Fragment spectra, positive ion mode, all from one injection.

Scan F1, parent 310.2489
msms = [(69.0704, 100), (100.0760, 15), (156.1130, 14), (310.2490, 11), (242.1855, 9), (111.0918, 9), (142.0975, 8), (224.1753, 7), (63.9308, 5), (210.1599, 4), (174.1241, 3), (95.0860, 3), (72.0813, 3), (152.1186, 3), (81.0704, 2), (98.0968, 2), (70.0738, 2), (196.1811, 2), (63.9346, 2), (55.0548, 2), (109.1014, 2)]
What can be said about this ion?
By mass alone: 156.1130 C7H14N3O+, 142.0975 C6H12N3O+, 111.0918 C6H11N2+, 100.0760 C5H10NO+, 69.0704 C5H9+. No confident formula. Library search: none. RT = 3.5 min

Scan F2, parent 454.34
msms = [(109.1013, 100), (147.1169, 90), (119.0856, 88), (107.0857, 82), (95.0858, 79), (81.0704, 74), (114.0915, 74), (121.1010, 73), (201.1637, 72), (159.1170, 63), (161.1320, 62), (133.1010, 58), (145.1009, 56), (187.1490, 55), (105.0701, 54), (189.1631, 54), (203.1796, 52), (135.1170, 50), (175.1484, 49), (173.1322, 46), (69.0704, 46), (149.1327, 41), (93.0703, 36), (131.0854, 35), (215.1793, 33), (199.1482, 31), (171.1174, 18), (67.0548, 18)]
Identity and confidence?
The ion is C30H45O3+. What was isolated is the M+1 isotope of that ion. (p = 0.93). RT = 3.5 min

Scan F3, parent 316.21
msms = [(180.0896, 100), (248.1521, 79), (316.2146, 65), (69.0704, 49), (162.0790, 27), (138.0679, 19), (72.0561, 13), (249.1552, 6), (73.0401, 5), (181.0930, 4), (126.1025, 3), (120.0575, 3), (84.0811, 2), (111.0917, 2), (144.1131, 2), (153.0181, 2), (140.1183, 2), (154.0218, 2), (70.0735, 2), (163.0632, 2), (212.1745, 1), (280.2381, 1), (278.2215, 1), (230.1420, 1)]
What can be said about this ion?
By mass alone: 73.0401 C2H5N2O+, 72.0561 C2H6N3+, 69.0704 C5H9+. No confident formula. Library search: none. RT = 3.5 min

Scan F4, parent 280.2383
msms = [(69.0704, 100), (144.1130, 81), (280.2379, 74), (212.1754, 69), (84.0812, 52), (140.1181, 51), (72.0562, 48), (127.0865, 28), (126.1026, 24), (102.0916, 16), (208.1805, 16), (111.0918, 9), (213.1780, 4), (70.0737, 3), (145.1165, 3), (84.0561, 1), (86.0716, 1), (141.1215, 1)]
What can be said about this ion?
By mass alone: 144.1130 C6H14N3O+, 140.1181 C7H14N3+, 127.0865 C6H11N2O+, 126.1026 C6H12N3+, 111.0918 C6H11N2+, 102.0916 C5H12NO+, 84.0812 C5H10N+, 72.0562 C2H6N3+, 69.0704 C5H9+. No confident formula. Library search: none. RT = 3.5 min

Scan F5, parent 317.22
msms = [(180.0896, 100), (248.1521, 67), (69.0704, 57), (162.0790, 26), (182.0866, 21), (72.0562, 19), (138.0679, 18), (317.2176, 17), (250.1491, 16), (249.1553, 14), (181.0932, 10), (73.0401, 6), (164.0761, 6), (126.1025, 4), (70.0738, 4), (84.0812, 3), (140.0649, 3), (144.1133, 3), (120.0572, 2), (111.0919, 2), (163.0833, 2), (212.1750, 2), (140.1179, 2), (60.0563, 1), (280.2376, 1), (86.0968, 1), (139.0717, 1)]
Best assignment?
By mass alone: 73.0401 C2H5N2O+, 72.0562 C2H6N3+, 69.0704 C5H9+. No confident formula. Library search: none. RT = 3.5 min

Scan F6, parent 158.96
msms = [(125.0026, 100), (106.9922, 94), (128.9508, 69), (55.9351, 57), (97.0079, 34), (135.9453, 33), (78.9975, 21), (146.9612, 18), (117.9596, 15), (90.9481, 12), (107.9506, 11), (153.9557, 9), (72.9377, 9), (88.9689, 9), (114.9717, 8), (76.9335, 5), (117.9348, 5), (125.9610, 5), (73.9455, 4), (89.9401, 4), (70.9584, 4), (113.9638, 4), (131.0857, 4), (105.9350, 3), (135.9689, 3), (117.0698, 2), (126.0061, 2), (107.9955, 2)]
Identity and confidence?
Reads as inorganic or metal-containing ion. (p = 0.80). RT = 3.5 min

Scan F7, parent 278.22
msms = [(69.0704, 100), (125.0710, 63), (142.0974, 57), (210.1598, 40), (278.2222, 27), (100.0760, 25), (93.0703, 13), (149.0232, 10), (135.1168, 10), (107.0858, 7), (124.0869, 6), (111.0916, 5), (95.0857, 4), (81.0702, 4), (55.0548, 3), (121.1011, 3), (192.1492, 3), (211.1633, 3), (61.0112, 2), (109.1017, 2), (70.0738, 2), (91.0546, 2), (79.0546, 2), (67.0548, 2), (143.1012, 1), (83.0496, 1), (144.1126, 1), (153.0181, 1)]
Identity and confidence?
By mass alone: 142.0974 C6H12N3O+, 111.0916 C6H11N2+, 100.0760 C5H10NO+, 69.0704 C5H9+. No confident formula. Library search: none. RT = 3.5 min

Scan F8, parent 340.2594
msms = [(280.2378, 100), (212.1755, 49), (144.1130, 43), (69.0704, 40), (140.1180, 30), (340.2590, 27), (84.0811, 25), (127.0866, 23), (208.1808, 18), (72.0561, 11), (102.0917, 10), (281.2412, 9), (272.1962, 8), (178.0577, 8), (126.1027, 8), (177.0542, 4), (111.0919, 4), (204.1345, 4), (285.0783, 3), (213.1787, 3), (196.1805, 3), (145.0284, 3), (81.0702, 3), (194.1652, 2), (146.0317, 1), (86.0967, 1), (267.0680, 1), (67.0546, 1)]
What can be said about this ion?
By mass alone: 144.1130 C6H14N3O+, 140.1180 C7H14N3+, 127.0866 C6H11N2O+, 126.1027 C6H12N3+, 102.0917 C5H12NO+, 84.0811 C5H10N+, 72.0561 C2H6N3+, 69.0704 C5H9+. No confident formula. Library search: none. RT = 3.6 min

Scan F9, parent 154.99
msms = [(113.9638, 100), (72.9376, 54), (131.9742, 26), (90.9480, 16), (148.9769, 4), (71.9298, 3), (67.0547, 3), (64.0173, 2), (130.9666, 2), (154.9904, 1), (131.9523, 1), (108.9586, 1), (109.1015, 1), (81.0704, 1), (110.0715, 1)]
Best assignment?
Reads as inorganic or metal-containing ion. (p = 0.80). RT = 3.6 min

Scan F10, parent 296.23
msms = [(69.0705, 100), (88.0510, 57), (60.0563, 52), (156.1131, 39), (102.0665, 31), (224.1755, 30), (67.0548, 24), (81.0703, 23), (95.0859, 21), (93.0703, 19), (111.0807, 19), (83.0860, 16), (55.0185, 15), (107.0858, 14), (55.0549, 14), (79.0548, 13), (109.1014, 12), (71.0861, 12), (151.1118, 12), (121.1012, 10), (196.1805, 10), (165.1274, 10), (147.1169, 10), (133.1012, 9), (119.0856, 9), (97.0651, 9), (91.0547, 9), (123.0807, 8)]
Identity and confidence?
Tentative composition C18H31O3+. What was isolated is the M+1 isotope of that ion. (p = 0.82). RT = 3.6 min

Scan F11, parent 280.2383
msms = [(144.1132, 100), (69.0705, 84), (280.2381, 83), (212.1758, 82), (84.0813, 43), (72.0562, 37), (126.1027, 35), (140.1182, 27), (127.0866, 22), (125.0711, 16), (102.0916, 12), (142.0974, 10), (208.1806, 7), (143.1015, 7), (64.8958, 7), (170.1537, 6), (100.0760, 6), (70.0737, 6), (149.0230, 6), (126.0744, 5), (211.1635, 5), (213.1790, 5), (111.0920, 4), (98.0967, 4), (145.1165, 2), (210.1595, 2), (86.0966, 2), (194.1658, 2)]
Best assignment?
By mass alone: 144.1132 C6H14N3O+, 142.0974 C6H12N3O+, 140.1182 C7H14N3+, 127.0866 C6H11N2O+, 126.1027 C6H12N3+, 125.0711 C6H9N2O+, 102.0916 C5H12NO+, 100.0760 C5H10NO+, 84.0813 C5H10N+, 69.0705 C5H9+. No confident formula. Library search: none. RT = 3.6 min

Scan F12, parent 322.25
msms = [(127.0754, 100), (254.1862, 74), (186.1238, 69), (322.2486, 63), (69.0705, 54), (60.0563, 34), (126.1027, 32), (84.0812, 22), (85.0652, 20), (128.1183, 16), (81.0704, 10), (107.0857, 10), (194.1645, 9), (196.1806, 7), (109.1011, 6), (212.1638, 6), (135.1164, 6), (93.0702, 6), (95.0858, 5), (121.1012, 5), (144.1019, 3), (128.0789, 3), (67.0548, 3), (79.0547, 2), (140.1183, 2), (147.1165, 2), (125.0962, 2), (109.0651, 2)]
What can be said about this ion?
By mass alone: 128.1183 C6H14N3+, 127.0754 C7H11O2+, 126.1027 C6H12N3+, 109.1011 C8H13+, 107.0857 C8H11+, 95.0858 C7H11+, 93.0702 C7H9+, 85.0652 C5H9O+, 84.0812 C5H10N+, 81.0704 C6H9+, 69.0705 C5H9+. No confident formula. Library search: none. RT = 3.6 min

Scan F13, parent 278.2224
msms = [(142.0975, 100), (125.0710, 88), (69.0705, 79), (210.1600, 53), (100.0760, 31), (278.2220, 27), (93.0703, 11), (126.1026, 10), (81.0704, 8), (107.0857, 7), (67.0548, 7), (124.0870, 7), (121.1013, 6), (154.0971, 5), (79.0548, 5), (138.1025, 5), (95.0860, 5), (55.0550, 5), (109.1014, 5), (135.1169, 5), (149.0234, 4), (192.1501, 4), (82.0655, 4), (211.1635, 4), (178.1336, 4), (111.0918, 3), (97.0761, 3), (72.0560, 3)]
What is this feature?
By mass alone: 142.0975 C6H12N3O+, 126.1026 C6H12N3+, 125.0710 C6H9N2O+, 124.0870 C6H10N3+, 121.1013 C9H13+, 107.0857 C8H11+, 100.0760 C5H10NO+, 93.0703 C7H9+, 81.0704 C6H9+, 69.0705 C5H9+, 67.0548 C5H7+. No confident formula. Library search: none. RT = 3.6 min

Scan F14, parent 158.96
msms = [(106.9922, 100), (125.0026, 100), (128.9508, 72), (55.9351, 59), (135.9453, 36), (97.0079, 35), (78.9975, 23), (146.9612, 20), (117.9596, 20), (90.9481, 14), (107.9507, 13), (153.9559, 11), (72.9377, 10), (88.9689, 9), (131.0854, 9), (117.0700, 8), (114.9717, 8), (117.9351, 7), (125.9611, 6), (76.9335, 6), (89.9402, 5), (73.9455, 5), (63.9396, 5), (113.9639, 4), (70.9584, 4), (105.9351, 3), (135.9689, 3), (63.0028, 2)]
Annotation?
Reads as inorganic or metal-containing ion. (p = 0.80). RT = 3.6 min

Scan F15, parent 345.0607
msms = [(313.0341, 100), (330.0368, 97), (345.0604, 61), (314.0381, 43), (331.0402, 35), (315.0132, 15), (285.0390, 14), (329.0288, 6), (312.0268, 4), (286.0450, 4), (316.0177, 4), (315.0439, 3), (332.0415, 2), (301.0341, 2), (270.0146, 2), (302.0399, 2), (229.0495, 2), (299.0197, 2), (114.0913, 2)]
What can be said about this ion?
No confident formula. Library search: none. RT = 3.6 min

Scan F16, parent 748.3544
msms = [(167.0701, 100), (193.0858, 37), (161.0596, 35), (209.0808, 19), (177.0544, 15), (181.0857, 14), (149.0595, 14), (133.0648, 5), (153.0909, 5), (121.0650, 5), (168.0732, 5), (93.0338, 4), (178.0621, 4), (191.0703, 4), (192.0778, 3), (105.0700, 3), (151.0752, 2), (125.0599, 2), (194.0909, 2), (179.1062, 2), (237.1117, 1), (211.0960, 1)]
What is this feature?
No confident formula. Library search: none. RT = 3.6 min

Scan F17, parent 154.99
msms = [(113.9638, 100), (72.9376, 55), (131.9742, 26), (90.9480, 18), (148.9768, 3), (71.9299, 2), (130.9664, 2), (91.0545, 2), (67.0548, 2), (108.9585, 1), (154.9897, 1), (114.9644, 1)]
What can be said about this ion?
Reads as inorganic or metal-containing ion. (p = 0.80). RT = 3.6 min

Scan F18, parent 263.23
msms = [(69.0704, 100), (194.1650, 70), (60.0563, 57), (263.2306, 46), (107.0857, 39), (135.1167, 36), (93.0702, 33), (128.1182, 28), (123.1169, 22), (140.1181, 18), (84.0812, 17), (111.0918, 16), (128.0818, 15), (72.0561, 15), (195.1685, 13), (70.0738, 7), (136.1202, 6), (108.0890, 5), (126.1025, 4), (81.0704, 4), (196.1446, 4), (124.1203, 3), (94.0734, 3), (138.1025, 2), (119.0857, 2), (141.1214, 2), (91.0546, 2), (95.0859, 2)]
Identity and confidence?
No confident formula. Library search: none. RT = 3.6 min

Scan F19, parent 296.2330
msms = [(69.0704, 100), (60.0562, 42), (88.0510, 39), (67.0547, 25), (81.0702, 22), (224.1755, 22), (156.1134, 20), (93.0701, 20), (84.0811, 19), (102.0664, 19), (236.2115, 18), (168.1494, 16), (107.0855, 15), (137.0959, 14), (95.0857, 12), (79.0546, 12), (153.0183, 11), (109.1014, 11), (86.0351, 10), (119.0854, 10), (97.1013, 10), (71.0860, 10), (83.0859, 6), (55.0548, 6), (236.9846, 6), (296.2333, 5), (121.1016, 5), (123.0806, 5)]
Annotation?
By mass alone: 168.1494 C9H18N3+, 156.1134 C7H14N3O+, 123.0806 C8H11O+, 121.1016 C9H13+, 119.0854 C9H11+, 109.1014 C8H13+, 107.0855 C8H11+, 102.0664 C3H8N3O+, 97.1013 C7H13+, 95.0857 C7H11+, 93.0701 C7H9+, 84.0811 C5H10N+, 83.0859 C6H11+, 81.0702 C6H9+, 79.0546 C6H7+, 71.0860 C5H11+, 69.0704 C5H9+, 67.0547 C5H7+, 55.0548 C4H7+. No confident formula. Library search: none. RT = 3.6 min

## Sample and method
Sample origin: Euphorbiaceae
MS platform: Q-Exactive Plus
Preparation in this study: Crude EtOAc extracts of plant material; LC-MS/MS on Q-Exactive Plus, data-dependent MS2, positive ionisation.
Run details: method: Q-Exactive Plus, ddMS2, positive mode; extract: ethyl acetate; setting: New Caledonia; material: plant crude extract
Project: New Caledonian Euphorbiaceae part2
